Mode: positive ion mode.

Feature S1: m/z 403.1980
70.065 100 "C4H8N+"
71.069 4
72.081 24 "C4H10N+"
84.045 12 "C4H6NO+"
84.081 17 "C5H10N+"
86.097 52 "C5H12N+"
102.055 12 "C4H8NO2+"
110.071 5 "C5H8N3+"
125.071 40 "C6H9N2O+"
129.102 32
157.098 6 "C7H13N2O2+"
159.092 26 "C10H11N2+"
183.113 5 "C9H15N2O2+"
187.144 4 "C9H19N2O2+"
256.146 22 "C17H20O2+•"
284.139 18 "C16H18N3O2+"
289.119 5 "C15H17N2O4+"
403.197 5 "C20H27N4O5+ precursor"
Result: Likely CC(O)C(NC(=O)C(Cc1c[nH]c2ccccc12)NC(=O)C1CCCN1)C(=O)O or a close isomer (C20H26N4O5, [M+H]+). Estimated probability 0.73. RT = 1.8 min.
Possible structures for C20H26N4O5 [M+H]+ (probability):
  CC(O)C(NC(=O)C(Cc1c[nH]c2ccccc12)NC(=O)C1CCCN1)C(=O)O, p=0.73
  other, p=0.27

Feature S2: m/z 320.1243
70.065 20 "C4H8N+"
72.081 20 "C4H10N+"
84.081 18 "C5H10N+"
86.097 13 "C5H12N+"
88.039 14 "C3H6NO2+"
129.102 10
130.065 30 "C9H8N+"
132.081 12 "C9H10N+"
143.045 15 "C5H7N2O3+"
146.060 15 "C9H8NO+"
159.092 8 "C10H11N2+"
188.071 100 "C11H10NO2+"
205.097 21 "C11H13N2O2+"
243.077 11 "C13H11N2O3+ (C2H7NO2 lost)"
260.102 4 "C13H14N3O3+ (C2H4O2 lost)"
274.118 11 "C14H16N3O3+ (CH2O2 lost)"
285.086 4 "C15H13N2O4+ (H2O + NH3 lost)"
302.113 5 "C15H16N3O4+ (H2O lost)"
Result: Likely aspartyltryptophan, NC(CC(=O)O)C(=O)NC(Cc1c[nH]c2ccccc12)C(=O)O or a close isomer (C15H17N3O5, [M+H]+). Estimated probability 0.72. RT = 1.7 min.
Possible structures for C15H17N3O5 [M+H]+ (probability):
  aspartyltryptophan, NC(CC(=O)O)C(=O)NC(Cc1c[nH]c2ccccc12)C(=O)O, p=0.72
  NC(CC(=O)NC(Cc1c[nH]c2ccccc12)C(=O)O)C(=O)O, p=0.03
  other, p=0.25

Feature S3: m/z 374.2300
70.065 20 "C4H8N+"
72.081 29 "C4H10N+"
84.045 7 "C4H6NO+"
84.081 23 "C5H10N+"
86.097 100 "C5H12N+"
102.055 4
120.081 3
129.102 31
130.087 3
130.107 2
143.118 3
147.113 8 "C6H15N2O2+"
148.060 9 "C5H10NO4+"
199.181 31 "C11H23N2O+"
227.176 13 "C12H23N2O2+"
261.145 3
361.324 2
Result: [M+H]+ of C17H31N3O6; a weak lead is Ile-Ile-Glu, CCC(C)C(N)C(=O)NC(C(=O)NC(CCC(=O)O)C(=O)O)C(C)CC or something close to it. Estimated probability 0.51. RT = 1.8 min.
Possible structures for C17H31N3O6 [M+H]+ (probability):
  Ile-Ile-Glu, CCC(C)C(N)C(=O)NC(C(=O)NC(CCC(=O)O)C(=O)O)C(C)CC, p=0.16
  Leu-Leu-Glu, CC(C)CC(N)C(=O)NC(CC(C)C)C(=O)NC(CCC(=O)O)C(=O)O, p=0.10
  Ile-Leu-Glu, CCC(C)C(N)C(=O)NC(CC(C)C)C(=O)NC(CCC(=O)O)C(=O)O, p=0.07
  Leu-Ile-Glu, CCC(C)C(NC(=O)C(N)CC(C)C)C(=O)NC(CCC(=O)O)C(=O)O, p=0.05
  other, p=0.62

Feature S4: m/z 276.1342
70.065 23 "C4H8N+"
72.081 6 "C4H10N+"
77.995 3
84.081 11 "C5H10N+"
86.097 5 "C5H12N+"
90.953 4
99.055 6 "C4H7N2O+"
110.072 3
120.081 10 "C8H10N+"
129.102 7
130.065 4
146.060 6 "C9H8NO+"
156.077 7 "C6H10N3O2+"
187.087 3
188.071 100 "C11H10NO2+ (C3H8N2O lost)"
189.074 3
205.098 44 "C11H13N2O2+ (C3H5NO lost)"
276.134 5 "C14H18N3O3+ precursor"
Result: Likely Alanyl-tryptophan, CC(N)C(=O)NC(Cc1c[nH]c2ccccc12)C(=O)O or a close isomer (C14H17N3O3, [M+H]+). Class: Carboxylic acids and derivatives. Estimated probability 0.72. RT = 1.5 min.
Possible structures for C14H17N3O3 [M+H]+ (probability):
  Alanyl-tryptophan, CC(N)C(=O)NC(Cc1c[nH]c2ccccc12)C(=O)O, p=0.72
  other, p=0.28

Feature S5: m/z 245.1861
69.070 5 "C5H9+"
70.065 16 "C4H8N+"
84.081 11 "C5H10N+"
85.029 20 "C4H5O2+"
86.097 100 "C5H12N+"
129.103 3
144.081 2
147.113 3
187.097 3
Result: [M+H]+ of C12H24N2O3; a weak lead is Leucylleucine, CC(C)CC(N)C(=O)NC(CC(C)C)C(=O)O or something close to it. Estimated probability 0.54. RT = 1.4 min.
Possible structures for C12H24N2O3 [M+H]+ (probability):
  Leucylleucine, CC(C)CC(N)C(=O)NC(CC(C)C)C(=O)O, p=0.54
  H-Leu-Ile-OH, CCC(C)C(NC(=O)C(N)CC(C)C)C(=O)O, p=0.05
  H-Ile-Leu-OH, CCC(C)C(N)C(=O)NC(CC(C)C)C(=O)O, p=0.04
  Isoleucylisoleucine, CCC(C)C(N)C(=O)NC(C(=O)O)C(C)CC, p=0.03
  other, p=0.34

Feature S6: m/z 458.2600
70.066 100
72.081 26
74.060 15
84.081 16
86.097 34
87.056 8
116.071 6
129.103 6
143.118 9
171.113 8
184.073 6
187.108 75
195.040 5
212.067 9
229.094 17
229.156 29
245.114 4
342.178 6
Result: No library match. No formula scored well. Low-mass fragments fit 171.113 C8H15N2O2+, 143.118 C7H15N2O+, 116.071 C5H10NO2+, 87.056 C3H7N2O+, 86.097 C5H12N+, 84.081 C5H10N+, 74.060 C3H8NO+, 72.081 C4H10N+, 70.066 C4H8N+. Possible markers: 84.081 (lysine or pipecolate immonium), 70.066 (proline immonium). RT = 1.6 min

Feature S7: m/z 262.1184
70.066 46 "C4H8N+"
85.040 15 "C3H5N2O+"
86.097 24 "C5H12N+"
88.022 17
99.056 9 "C4H7N2O+"
104.053 9
120.081 13 "C8H10N+"
130.065 19 "C9H8N+"
132.048 12
132.081 34 "C9H10N+"
142.087 5 "C7H12NO2+"
146.061 20 "C9H8NO+"
159.058 11
159.092 11 "C10H11N2+"
170.060 9 "C11H8NO+ (C2H8N2O2 lost)"
188.071 100 "C11H10NO2+ (C2H6N2O lost)"
205.098 24 "C11H13N2O2+ (C2H3NO lost)"
216.114 29 "C12H14N3O+ (CH2O2 lost)"
Result: [M+H]+ of C13H15N3O3; a weak lead is Glycyl-tryptophan, NCC(=O)NC(Cc1c[nH]c2ccccc12)C(=O)O or something close to it. Class: Carboxylic acids and derivatives. Estimated probability 0.63. RT = 1.4 min.
Possible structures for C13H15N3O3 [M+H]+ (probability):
  Glycyl-tryptophan, NCC(=O)NC(Cc1c[nH]c2ccccc12)C(=O)O, p=0.63
  other, p=0.37

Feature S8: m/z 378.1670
60.045 8 "C2H6NO+"
70.066 100 "C4H8N+"
72.081 20 "C4H10N+"
74.060 6 "C3H8NO+"
84.045 6 "C4H6NO+"
84.081 19 "C5H10N+"
86.097 43 "C5H12N+"
102.055 3
110.071 13 "C5H8N3+"
116.071 3
120.081 10 "C8H10N+"
129.102 17
136.076 3
159.113 6 "C7H15N2O2+"
175.120 3
185.092 8 "C8H13N2O3+"
213.088 10 "C9H13N2O4+"
281.113 5 "C13H17N2O5+ (C5H7NO lost)"
Result: Likely Pro-Asp-Phe, O=C(O)CC(NC(=O)C1CCCN1)C(=O)NC(Cc1ccccc1)C(=O)O or a close isomer (C18H23N3O6, [M+H]+). Estimated probability 0.74. RT = 2.0 min.
Possible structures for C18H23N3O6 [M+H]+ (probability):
  Pro-Asp-Phe, O=C(O)CC(NC(=O)C1CCCN1)C(=O)NC(Cc1ccccc1)C(=O)O, p=0.74
  other, p=0.26

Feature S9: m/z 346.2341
70.065 21 "C4H8N+"
72.081 15 "C4H10N+"
74.060 4
84.081 10 "C5H10N+"
86.097 100 "C5H12N+"
87.100 2
110.071 4 "C5H8N3+"
129.102 11
147.113 2
153.103 3
155.117 3
186.826 2
199.181 42 "C11H23N2O+"
201.106 4
227.176 8 "C12H23N2O2+"
233.150 2
276.167 2
328.225 3
Result: [M+H]+ of C16H31N3O5; a weak lead is Leu-Leu-Thr, CC(C)CC(N)C(=O)NC(CC(C)C)C(=O)NC(C(=O)O)C(C)O or something close to it. Estimated probability 0.50. RT = 1.6 min

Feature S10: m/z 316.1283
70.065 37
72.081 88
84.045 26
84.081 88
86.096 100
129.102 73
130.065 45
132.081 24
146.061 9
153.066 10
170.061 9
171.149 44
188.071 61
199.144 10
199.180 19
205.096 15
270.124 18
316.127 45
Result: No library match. Candidate ion formulas, none certain: C16H18N3O4+ 0.25. Low-mass fragments fit 132.081 C9H10N+, 130.065 C9H8N+, 86.096 C5H12N+, 84.081 C5H10N+, 84.045 C4H6NO+, 72.081 C4H10N+, 70.065 C4H8N+. Possible markers: 130.065 (indole methylene), 86.096 (leucine or isoleucine immonium), 84.081 (lysine or pipecolate immonium). RT = 1.8 min

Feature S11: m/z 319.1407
70.065 37 "C4H8N+"
72.081 11 "C4H10N+"
84.081 30 "C5H10N+"
86.097 20 "C5H12N+"
87.055 7 "C3H7N2O+"
110.071 10 "C5H8N3+"
120.081 35 "C8H10N+"
129.102 18
130.065 46 "C9H8N+"
146.060 9 "C9H8NO+"
159.092 22 "C10H11N2+"
188.071 100 "C11H10NO2+"
205.098 8 "C11H13N2O2+"
215.081 6 "C12H11N2O2+"
243.076 23 "C13H11N2O3+ (C2H8N2O lost)"
260.102 10 "C13H14N3O3+ (C2H5NO lost)"
285.087 31
302.114 24 "C15H16N3O4+ (NH3 lost)"
Result: Likely Asn-Trp, NC(=O)CC(N)C(=O)NC(Cc1c[nH]c2ccccc12)C(=O)O or a close isomer (C15H18N4O4, [M+H]+). Class: Carboxylic acids and derivatives. Estimated probability 0.73. RT = 1.4 min.
Possible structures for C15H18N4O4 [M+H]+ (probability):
  Asn-Trp, NC(=O)CC(N)C(=O)NC(Cc1c[nH]c2ccccc12)C(=O)O, p=0.73
  other, p=0.27

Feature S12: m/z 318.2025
60.045 9 "C2H6NO+"
70.065 18 "C4H8N+"
72.081 22 "C4H10N+"
84.045 6 "C4H6NO+"
84.081 25 "C5H10N+"
86.097 30 "C5H12N+"
87.055 11 "C3H7N2O+"
102.055 3
102.091 8 "C5H12NO+"
110.071 10 "C5H8N3+"
114.092 10 "C6H12NO+"
120.081 9 "C8H10N+"
129.102 22
132.102 6 "C6H14NO2+"
136.076 4
159.113 100 "C7H15N2O2+"
173.129 11 "C8H17N2O2+"
187.108 17 "C8H15N2O3+"
Result: [M+H]+ of C14H27N3O5; a weak lead is Ser-Val-Leu, CC(C)CC(NC(=O)C(NC(=O)C(N)CO)C(C)C)C(=O)O or something close to it. Class: Carboxylic acids and derivatives. Estimated probability 0.51. RT = 2.0 min.
Possible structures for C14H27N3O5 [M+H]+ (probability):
  Ser-Val-Ile, CCC(C)C(NC(=O)C(NC(=O)C(N)CO)C(C)C)C(=O)O, p=0.20
  Ser-Val-Leu, CC(C)CC(NC(=O)C(NC(=O)C(N)CO)C(C)C)C(=O)O, p=0.15
  Ser-Leu-Val, CC(C)CC(NC(=O)C(N)CO)C(=O)NC(C(=O)O)C(C)C, p=0.07
  other, p=0.58

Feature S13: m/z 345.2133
70.066 77 "C4H8N+"
72.081 58 "C4H10N+"
83.060 5 "C4H7N2+"
84.044 9 "C4H6NO+"
84.081 35 "C5H10N+"
86.097 100 "C5H12N+"
96.972 6
102.055 5 "C4H8NO2+"
110.072 10 "C5H8N3+"
129.102 20
141.103 10 "C7H13N2O+"
155.118 7 "C8H15N2O+"
166.844 6
186.124 28 "C8H16N3O2+"
196.165 5
200.140 35 "C9H18N3O2+"
232.286 5
275.952 6
Result: [M+H]+ of C15H28N4O5; a weak lead is Ile-Asn-Val, CCC(C)C(N)C(=O)NC(CC(N)=O)C(=O)NC(C(=O)O)C(C)C or something close to it. A better scan would help confirm this. Estimated probability 0.51. RT = 1.8 min.
Possible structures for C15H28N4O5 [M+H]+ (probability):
  Ile-Asn-Val, CCC(C)C(N)C(=O)NC(CC(N)=O)C(=O)NC(C(=O)O)C(C)C, p=0.31
  Leu-Asn-Val, CC(C)CC(N)C(=O)NC(CC(N)=O)C(=O)NC(C(=O)O)C(C)C, p=0.06
  other, p=0.63

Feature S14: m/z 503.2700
70.065 32 "C4H8N+"
72.081 21 "C4H10N+"
84.045 16 "C4H6NO+"
84.081 31 "C5H10N+"
86.097 100 "C5H12N+"
102.055 6 "C4H8NO2+"
110.072 4 "C5H8N3+"
129.102 37
130.050 16 "C5H8NO3+"
136.076 4 "C8H10NO+"
147.112 6 "C6H15N2O2+"
148.060 6 "C5H10NO4+"
199.181 21 "C11H23N2O+"
227.176 5 "C12H23N2O2+"
241.082 9 "C10H13N2O5+"
259.092 20 "C10H15N2O6+"
357.212 5 "C15H33O9+"
490.348 5
Result: Best ion formula, uncertain: C22H39N4O9+. Estimated probability 0.62. RT = 1.9 min.
Possible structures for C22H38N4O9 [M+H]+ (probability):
  CC(C)CC(N)C(=O)NC(CC(C)C)C(=O)NC(CCC(=O)O)C(=O)NC(CCC(=O)O)C(=O)O (in silico), p=0.14
  other, p=0.86

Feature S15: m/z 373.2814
70.065 30 "C4H8N+"
72.081 20 "C4H10N+"
84.045 4
84.081 55 "C5H10N+"
86.097 100 "C5H12N+"
110.071 5 "C5H8N3+"
129.102 71
130.086 5 "C6H12NO2+"
136.076 4
143.118 3
147.113 3
175.120 4 "C6H15N4O2+"
197.165 3
199.181 30 "C11H23N2O+"
202.800 3
227.176 11 "C12H23N2O2+"
242.186 4 "C12H24N3O2+"
373.283 13 "C18H37N4O4+ precursor"
Result: Ion C18H37N4O4+, likely [M+H]+ of C18H36N4O4; structure open. Class: Polypeptides. Estimated probability 0.97. RT = 1.9 min.
Possible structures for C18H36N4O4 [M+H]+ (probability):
  Lys-Leu-Leu, CC(C)CC(NC(=O)C(CC(C)C)NC(=O)C(N)CCCCN)C(=O)O, p=0.08
  Lys-Leu-Ile, CCC(C)C(NC(=O)C(CC(C)C)NC(=O)C(N)CCCCN)C(=O)O, p=0.04
  Lys-Ile-Leu, CCC(C)C(NC(=O)C(N)CCCCN)C(=O)NC(CC(C)C)C(=O)O, p=0.04
  Lys-Ile-Ile, CCC(C)C(NC(=O)C(NC(=O)C(N)CCCCN)C(C)CC)C(=O)O, p=0.04
  other, p=0.80

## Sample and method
Organism: Mus musculus
MS platform: Q Exactive
Preparation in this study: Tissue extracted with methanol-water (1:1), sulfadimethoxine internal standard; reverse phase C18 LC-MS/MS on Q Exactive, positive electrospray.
Sample: method: reverse phase C18, positive ESI, Q Exactive; material: duodenum; extract: methanol-water (1:1)
Study: ABX 3D Mouse Plates 1-16
